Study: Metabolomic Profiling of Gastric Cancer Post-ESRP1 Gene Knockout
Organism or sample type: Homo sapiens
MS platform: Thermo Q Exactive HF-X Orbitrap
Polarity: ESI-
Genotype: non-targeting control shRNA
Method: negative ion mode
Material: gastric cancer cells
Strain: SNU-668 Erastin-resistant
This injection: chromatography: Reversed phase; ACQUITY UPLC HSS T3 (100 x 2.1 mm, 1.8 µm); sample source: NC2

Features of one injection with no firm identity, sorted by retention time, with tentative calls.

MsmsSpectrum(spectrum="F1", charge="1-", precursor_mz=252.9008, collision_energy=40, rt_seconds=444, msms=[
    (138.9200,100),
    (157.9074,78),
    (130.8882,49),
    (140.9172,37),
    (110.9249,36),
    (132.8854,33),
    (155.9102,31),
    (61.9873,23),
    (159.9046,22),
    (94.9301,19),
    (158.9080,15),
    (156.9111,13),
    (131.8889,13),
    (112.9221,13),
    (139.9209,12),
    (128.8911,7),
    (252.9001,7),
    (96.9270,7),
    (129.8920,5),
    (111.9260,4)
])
Reads as inorganic or metal-containing ion. Estimated probability 0.80. The spectrum may be mixed.

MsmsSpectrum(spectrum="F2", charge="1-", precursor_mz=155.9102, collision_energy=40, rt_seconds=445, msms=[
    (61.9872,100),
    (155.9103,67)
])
Reads as inorganic or metal-containing ion. This scan alone may not settle the call. Estimated probability 0.78.

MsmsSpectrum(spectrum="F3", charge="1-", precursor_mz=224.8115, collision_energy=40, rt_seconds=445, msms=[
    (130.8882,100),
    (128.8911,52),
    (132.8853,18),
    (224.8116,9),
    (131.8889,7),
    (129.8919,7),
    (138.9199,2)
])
Reads as inorganic or metal-containing ion. Estimated probability 0.80.

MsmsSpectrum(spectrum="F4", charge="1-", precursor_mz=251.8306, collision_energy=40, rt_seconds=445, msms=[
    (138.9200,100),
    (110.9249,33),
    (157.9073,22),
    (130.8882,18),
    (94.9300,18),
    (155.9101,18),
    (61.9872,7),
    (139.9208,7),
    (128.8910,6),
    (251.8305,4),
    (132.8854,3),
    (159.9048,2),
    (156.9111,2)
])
Reads as inorganic or metal-containing ion. Estimated probability 0.80.

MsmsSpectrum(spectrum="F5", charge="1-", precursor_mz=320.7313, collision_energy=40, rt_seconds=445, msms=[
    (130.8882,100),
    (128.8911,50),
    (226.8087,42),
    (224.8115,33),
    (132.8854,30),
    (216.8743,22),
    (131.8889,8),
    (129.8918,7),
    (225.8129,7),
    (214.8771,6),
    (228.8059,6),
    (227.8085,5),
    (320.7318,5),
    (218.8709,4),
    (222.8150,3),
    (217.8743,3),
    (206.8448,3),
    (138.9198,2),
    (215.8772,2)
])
Reads as inorganic or metal-containing ion. Estimated probability 0.80.

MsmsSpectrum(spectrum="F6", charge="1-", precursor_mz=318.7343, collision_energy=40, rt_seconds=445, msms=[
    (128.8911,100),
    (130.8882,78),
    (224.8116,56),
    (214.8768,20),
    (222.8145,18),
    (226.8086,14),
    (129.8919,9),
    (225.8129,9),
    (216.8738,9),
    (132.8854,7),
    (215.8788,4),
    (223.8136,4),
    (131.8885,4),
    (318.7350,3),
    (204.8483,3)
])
Reads as inorganic or metal-containing ion. Estimated probability 0.80.

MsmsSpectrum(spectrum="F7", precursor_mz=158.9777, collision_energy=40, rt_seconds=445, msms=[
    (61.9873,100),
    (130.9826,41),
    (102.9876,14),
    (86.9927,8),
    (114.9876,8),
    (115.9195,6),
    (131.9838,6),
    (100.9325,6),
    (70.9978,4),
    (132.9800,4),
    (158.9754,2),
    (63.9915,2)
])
Reads as inorganic or metal-containing ion. Estimated probability 0.80. The spectrum may be mixed.

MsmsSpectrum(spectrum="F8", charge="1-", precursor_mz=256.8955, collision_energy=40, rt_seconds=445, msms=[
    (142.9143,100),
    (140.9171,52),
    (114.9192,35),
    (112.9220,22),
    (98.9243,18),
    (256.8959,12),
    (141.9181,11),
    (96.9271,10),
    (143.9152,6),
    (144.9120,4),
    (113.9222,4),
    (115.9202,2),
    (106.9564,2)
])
Reads as inorganic or metal-containing ion. Estimated probability 0.80.
